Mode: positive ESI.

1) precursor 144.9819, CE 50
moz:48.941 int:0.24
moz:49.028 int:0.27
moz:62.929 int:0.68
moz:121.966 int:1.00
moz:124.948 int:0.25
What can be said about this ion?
Likely inorganic or metal-containing ion. The spectrum may be mixed. Eluted at 1005 s.

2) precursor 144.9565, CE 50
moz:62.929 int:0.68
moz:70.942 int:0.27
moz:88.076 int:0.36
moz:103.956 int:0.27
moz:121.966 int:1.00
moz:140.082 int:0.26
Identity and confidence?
Likely inorganic or metal-containing ion. This scan alone may not settle the call. Eluted at 1006 s.

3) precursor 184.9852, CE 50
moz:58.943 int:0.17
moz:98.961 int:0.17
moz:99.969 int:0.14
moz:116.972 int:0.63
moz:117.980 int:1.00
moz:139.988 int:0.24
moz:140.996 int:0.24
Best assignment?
Likely inorganic or metal-containing ion. Eluted at 1004 s.

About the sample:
Mass spectrometer: Thermo Orbitrap Exploris 240
Sample: run type: blank
Title: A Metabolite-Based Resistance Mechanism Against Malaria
